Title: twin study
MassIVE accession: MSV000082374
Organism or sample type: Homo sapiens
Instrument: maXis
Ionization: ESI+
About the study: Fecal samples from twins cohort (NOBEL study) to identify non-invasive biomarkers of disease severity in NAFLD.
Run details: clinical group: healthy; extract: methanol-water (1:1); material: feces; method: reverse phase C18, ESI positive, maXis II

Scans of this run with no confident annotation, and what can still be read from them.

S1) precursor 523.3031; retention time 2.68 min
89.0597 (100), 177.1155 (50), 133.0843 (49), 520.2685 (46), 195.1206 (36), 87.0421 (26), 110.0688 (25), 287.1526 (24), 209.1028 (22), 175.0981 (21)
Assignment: Ion formula probably C30H44NaO6+. This scan alone may not settle the call.

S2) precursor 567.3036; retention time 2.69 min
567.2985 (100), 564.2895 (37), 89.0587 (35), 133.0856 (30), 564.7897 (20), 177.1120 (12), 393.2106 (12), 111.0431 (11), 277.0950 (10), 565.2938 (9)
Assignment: Low-mass fragments fit 133.0856 C6H13O3+, 89.0587 C4H9O2+. Possible markers: 133.0856 (polyethylene glycol unit), 89.0587 (polyethylene glycol unit).

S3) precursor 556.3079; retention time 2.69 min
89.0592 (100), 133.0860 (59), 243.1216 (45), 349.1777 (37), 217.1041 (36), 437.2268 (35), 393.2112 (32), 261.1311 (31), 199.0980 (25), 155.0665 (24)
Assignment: Low-mass fragments fit 133.0860 C6H13O3+, 89.0592 C4H9O2+. Possible markers: 133.0860 (polyethylene glycol unit), 89.0592 (polyethylene glycol unit).

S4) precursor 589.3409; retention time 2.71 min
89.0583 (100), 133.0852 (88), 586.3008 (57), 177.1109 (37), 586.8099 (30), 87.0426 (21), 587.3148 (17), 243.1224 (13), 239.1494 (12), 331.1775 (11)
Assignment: Low-mass fragments fit 89.0583 C4H9O2+, 87.0426 C4H7O2+. Possible markers: 89.0583 (polyethylene glycol unit).

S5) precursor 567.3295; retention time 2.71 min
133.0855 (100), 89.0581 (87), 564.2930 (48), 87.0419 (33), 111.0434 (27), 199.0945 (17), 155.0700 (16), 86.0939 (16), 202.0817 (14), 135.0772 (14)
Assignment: Low-mass fragments fit 155.0700 C8H11O3+, 133.0855 C6H13O3+. Possible markers: 133.0855 (polyethylene glycol unit).

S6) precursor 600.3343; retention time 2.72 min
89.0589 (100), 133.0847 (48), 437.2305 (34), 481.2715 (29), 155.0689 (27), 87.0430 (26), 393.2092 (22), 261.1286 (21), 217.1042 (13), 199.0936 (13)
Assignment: Low-mass fragments fit 89.0589 C4H9O2+, 87.0430 C4H7O2+. Possible markers: 89.0589 (polyethylene glycol unit).

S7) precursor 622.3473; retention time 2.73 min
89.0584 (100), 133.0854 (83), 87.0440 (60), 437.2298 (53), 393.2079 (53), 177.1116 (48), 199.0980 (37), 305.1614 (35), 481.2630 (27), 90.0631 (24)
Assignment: Low-mass fragments fit 89.0584 C4H9O2+, 87.0440 C4H7O2+. Possible markers: 89.0584 (polyethylene glycol unit).

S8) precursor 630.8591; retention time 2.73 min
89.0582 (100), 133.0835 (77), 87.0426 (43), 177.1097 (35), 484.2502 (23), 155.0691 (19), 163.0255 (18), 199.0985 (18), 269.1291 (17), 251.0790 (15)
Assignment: Low-mass fragments fit 89.0582 C4H9O2+, 87.0426 C4H7O2+. Possible markers: 89.0582 (polyethylene glycol unit).

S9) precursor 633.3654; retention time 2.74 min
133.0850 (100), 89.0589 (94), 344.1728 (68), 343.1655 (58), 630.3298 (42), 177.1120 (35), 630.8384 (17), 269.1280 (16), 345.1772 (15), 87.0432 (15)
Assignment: Low-mass fragments fit 89.0589 C4H9O2+, 87.0432 C4H7O2+. Possible markers: 89.0589 (polyethylene glycol unit).

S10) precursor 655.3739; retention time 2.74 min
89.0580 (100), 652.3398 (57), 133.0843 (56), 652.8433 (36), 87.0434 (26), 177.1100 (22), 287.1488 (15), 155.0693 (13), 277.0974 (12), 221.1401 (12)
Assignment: Low-mass fragments fit 87.0434 C4H7O2+.

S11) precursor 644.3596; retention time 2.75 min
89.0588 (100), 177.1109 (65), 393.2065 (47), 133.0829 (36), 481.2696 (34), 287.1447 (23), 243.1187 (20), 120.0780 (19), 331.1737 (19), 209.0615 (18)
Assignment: Ion formula probably C28H50N7O10+. The call may need more than this one scan. Confidence 0.54.
Peak assignments: 89.0588 C4H9O2+ | 177.1109 C8H17O4+ | 393.2065 C14H29N6O7+

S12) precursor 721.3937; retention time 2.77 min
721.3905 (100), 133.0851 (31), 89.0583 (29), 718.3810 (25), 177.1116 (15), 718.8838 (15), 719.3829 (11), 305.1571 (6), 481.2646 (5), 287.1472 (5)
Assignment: Low-mass fragments fit 89.0583 C4H9O2+. Possible markers: 89.0583 (polyethylene glycol unit).

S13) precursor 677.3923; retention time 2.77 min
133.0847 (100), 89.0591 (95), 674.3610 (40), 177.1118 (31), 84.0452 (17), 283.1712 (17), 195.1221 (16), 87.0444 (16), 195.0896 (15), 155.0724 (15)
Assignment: Low-mass fragments fit 89.0591 C4H9O2+, 87.0444 C4H7O2+. Possible markers: 89.0591 (polyethylene glycol unit).

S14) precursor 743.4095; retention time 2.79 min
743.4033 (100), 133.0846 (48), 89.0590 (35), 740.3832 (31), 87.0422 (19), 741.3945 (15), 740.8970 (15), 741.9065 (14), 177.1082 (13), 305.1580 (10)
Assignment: Low-mass fragments fit 89.0590 C4H9O2+. Possible markers: 89.0590 (polyethylene glycol unit).

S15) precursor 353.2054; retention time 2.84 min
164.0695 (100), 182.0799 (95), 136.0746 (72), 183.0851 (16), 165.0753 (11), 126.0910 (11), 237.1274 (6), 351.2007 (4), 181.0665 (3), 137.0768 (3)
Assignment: Ion formula probably C18H29N2O5+. Confidence 0.71.
Peak assignments: 126.0910 C7H12NO+ | 136.0746 C8H10NO+ | 164.0695 C9H10NO2+ | 182.0799 C9H12NO3+ | 237.1274 C17H17O+

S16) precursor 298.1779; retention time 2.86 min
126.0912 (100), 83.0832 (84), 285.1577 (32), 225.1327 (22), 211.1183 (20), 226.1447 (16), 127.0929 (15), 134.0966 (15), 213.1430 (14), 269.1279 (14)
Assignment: Ion formula probably C19H24NO2+. This scan alone may not settle the call. Some main peaks are unassigned, so the spectrum may be mixed.

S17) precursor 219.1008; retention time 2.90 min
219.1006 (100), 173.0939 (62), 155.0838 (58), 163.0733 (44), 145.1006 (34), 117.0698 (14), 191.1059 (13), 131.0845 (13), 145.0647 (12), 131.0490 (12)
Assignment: Composition C13H15O3+; not identified further. Class: Phenylpropanoic acids. Confidence 1.00.
Chance of each structure for C13H16O4 [M+H-H2O]+: Ibuprofen carboxy acid, CC(Cc1ccc(C(C)C(=O)O)cc1)C(=O)O, p=0.30 | not listed, p=0.70
Peak assignments: 117.0698 C9H9+ | 131.0490 C9H7O+ | 131.0845 C10H11+ | 145.0647 C10H9O+ | 145.1006 C11H13+ | 155.0838 C12H11+ | 191.1059 C12H15O2+ | 219.1006 C13H15O3+ (precursor)

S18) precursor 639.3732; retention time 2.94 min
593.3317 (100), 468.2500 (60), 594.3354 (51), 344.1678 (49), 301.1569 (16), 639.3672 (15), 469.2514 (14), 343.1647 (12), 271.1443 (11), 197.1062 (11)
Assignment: Ion C35H51N4O7+, likely [M+H]+ of C35H50N4O7; structure open. Class: Tetrapyrroles and derivatives. Confidence 0.87.
Peak assignments: 197.1062 C13H13N2+ | 271.1443 C16H19N2O2+ | 301.1569 C22H21O+ | 343.1647 C19H23N2O4+ | 344.1678 C16H26NO7+ | 468.2500 C28H36O6+• | 593.3317 C33H45N4O6+ | 639.3672 C35H51N4O7+ (precursor)

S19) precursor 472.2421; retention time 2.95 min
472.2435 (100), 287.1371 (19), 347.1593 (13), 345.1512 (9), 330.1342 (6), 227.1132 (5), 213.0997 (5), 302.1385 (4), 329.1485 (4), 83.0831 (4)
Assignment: No confident match or formula.

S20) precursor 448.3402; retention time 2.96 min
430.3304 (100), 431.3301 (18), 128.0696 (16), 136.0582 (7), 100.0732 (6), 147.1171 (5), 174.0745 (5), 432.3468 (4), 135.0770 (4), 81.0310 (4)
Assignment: Ion formula probably C27H46NO4+. Class: Steroids and steroid derivatives. Confidence 0.80.
Peak assignments: 128.0696 C6H10NO2+ | 174.0745 C7H12NO4+ | 430.3304 C27H44NO3+

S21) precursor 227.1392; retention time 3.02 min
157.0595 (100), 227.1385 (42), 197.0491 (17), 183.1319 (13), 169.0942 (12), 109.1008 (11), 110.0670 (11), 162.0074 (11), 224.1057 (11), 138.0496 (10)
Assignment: Ion formula probably C11H19N2O3+. Confidence 0.66.
Chance of each structure for C11H18N2O3 [M+H]+: pentobarbital, CCCC(C)C1(CC)C(=O)NC(=O)NC1=O, p=0.26 | Amobarbital, CCC1(CCC(C)C)C(=O)N=C(O)NC1=O, p=0.08 | not listed, p=0.66
Peak assignments: 109.1008 C8H13+ | 157.0595 C6H9N2O3+ | 227.1385 C11H19N2O3+ (precursor)

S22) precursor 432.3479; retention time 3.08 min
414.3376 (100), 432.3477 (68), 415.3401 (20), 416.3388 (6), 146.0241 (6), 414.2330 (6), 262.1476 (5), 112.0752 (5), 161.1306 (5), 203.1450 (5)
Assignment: Composition C27H46NO3+; not identified further. This scan alone may not settle the call.

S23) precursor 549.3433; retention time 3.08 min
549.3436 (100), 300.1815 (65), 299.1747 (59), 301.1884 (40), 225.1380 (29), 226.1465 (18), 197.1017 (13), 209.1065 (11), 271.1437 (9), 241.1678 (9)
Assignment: Ion C32H45N4O4+, likely [M+H]+ of C32H44N4O4; structure open. Class: Tetrapyrroles and derivatives. This scan alone may not settle the call. Confidence 0.88.
Peak assignments: 197.1017 C8H13N4O2+ | 209.1065 C14H13N2+ | 225.1380 C15H17N2+ | 226.1465 C15H18N2+• | 241.1678 C16H21N2+ | 271.1437 C16H19N2O2+ | 299.1747 C18H23N2O2+ | 300.1815 C18H24N2O2+• | 301.1884 C18H25N2O2+ | 549.3436 C32H45N4O4+ (precursor)

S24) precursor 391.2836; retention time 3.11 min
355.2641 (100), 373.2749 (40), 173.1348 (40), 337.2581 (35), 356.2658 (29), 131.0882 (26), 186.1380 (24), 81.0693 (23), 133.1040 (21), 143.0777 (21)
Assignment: Composition C24H39O4+; not identified further. This scan alone may not settle the call. Some main peaks are unassigned, so the spectrum may be mixed.

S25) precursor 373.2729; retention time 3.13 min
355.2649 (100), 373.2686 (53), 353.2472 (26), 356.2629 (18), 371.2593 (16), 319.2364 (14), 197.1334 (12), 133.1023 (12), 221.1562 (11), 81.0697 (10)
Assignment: Low-mass fragments fit 81.0697 C6H9+.

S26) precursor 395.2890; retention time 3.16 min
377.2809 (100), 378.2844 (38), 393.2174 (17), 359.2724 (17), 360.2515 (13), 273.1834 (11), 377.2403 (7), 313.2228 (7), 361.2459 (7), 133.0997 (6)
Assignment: Ion formula probably C22H39N2O4+.

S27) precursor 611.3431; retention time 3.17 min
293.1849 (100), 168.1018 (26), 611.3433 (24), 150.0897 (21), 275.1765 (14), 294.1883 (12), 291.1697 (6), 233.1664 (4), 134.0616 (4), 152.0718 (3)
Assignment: Ion formula probably C33H47N4O7+. Class: Tetrapyrroles and derivatives. Confidence 0.85.
Peak assignments: 150.0897 C9H12NO+ | 168.1018 C9H14NO2+ | 275.1765 C21H23+ | 291.1697 C16H23N2O3+ | 293.1849 C16H25N2O3+ | 611.3433 C33H47N4O7+ (precursor)

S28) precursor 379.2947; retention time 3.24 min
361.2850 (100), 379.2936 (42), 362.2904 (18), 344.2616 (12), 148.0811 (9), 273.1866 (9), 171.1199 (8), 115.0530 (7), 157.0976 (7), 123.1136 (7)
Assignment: Ion formula probably C22H39N2O3+. Confidence 0.55.
Peak assignments: 115.0530 C9H7+ | 361.2850 C22H37N2O2+ | 379.2936 C22H39N2O3+ (precursor)

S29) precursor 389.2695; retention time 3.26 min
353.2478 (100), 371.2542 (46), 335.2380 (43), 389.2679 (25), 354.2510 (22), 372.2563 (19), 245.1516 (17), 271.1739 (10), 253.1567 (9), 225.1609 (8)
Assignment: Composition C24H37O4+; not identified further. Class: Steroids and steroid derivatives. This scan alone may not settle the call. Confidence 0.98.
Chance of each structure: CC(CCC(=O)O)C1CCC2C3C(O)C(O)C4CC(O)CCC4(C)C3CC(O)C12C as [M+H-2H2O]+, p=0.06 | 3,12-Diketocholanic acid, CC(CCC(=O)O)C1CCC2C3CCC4CC(=O)CCC4(C)C3CC(=O)C12C as [M+H]+, p=0.04 | not listed, p=0.90
Peak assignments: 245.1516 C16H21O2+ | 353.2478 C24H33O2+ | 371.2542 C24H35O3+ | 389.2679 C24H37O4+ (precursor)

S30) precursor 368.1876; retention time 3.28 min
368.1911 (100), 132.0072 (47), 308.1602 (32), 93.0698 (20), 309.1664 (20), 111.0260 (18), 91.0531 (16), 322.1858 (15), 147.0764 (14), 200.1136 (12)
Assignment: Low-mass fragments fit 93.0698 C7H9+, 91.0531 C7H7+. Possible markers: 91.0531 (benzyl or tropylium).
